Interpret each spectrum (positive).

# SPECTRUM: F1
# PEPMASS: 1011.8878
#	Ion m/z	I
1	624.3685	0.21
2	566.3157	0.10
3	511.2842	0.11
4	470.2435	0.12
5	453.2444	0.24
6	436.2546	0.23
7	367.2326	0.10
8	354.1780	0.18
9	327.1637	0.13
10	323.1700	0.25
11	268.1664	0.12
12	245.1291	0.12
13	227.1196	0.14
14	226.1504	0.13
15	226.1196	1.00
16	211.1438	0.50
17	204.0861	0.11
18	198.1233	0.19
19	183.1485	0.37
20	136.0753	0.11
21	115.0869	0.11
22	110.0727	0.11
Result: Fragments with one fitting formula: 115.0869 C5H11N2O+. Elutes at 299 s.

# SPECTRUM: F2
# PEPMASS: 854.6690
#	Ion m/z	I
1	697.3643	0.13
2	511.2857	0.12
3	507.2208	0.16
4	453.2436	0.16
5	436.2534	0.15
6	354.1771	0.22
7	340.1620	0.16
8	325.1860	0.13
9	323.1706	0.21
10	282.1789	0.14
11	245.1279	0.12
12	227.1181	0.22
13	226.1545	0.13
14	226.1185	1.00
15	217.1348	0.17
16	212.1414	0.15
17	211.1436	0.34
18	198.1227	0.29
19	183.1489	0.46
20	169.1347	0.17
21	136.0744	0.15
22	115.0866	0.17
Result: Fragments with one fitting formula: 115.0866 C5H11N2O+. Elutes at 299 s.

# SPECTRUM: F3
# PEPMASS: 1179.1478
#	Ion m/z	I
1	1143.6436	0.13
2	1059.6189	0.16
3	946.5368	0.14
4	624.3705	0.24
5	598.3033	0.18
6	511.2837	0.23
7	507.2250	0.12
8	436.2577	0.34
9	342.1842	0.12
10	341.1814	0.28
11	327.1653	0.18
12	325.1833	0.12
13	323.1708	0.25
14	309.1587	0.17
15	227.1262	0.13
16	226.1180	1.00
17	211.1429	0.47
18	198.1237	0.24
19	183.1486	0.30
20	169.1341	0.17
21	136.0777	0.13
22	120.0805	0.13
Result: Fragments with one fitting formula: 169.1341 C9H17N2O+, 120.0805 C8H10N+. Elutes at 305 s.

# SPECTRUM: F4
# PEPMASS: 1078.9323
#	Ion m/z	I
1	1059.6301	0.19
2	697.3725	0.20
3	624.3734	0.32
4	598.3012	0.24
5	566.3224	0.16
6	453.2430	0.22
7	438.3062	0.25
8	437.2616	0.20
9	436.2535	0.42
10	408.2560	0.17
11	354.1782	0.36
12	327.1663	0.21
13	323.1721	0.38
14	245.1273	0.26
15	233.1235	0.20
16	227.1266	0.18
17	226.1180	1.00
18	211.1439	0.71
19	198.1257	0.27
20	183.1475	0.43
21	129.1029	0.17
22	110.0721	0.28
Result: Fragments with one fitting formula: 129.1029 C6H13N2O+. Elutes at 313 s.

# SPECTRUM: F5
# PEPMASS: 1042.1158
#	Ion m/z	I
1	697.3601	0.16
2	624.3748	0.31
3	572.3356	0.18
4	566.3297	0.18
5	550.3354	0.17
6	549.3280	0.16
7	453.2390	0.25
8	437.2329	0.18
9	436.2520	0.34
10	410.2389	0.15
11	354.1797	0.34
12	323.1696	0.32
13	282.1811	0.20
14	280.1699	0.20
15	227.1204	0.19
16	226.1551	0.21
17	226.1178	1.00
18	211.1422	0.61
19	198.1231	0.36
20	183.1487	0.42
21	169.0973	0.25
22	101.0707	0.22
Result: Fragments with one fitting formula: 169.0973 C8H13N2O2+, 101.0707 C4H9N2O+. Elutes at 314 s.

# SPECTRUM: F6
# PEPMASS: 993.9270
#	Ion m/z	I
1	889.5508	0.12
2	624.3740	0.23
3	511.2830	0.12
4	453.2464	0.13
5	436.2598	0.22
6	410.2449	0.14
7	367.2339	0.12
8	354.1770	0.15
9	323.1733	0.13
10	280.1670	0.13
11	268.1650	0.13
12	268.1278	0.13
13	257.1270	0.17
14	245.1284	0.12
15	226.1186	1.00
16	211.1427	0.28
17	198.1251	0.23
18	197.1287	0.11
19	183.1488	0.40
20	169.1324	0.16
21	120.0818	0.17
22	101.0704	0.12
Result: Fragments with one fitting formula: 101.0704 C4H9N2O+. Elutes at 316 s.

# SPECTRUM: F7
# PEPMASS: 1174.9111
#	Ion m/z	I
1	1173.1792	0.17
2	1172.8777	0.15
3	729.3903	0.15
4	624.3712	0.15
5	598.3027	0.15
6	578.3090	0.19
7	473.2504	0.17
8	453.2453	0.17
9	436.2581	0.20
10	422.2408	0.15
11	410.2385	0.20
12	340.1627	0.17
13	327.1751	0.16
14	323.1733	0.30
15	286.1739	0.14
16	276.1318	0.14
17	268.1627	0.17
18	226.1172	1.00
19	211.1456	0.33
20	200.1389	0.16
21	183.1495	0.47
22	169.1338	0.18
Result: Fragments with one fitting formula: 169.1338 C9H17N2O+. Elutes at 323 s.

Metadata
Organism or sample type: Homo sapiens
Acquired on: maXis
Study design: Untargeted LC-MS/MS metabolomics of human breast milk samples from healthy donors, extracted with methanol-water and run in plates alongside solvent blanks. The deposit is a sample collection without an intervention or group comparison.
Material: breast milk
Method: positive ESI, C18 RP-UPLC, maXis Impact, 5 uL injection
Clinical group: healthy
Extract: methanol-water (4:1)
Tags: breast milk, GNPS, SEED CMI
MassIVE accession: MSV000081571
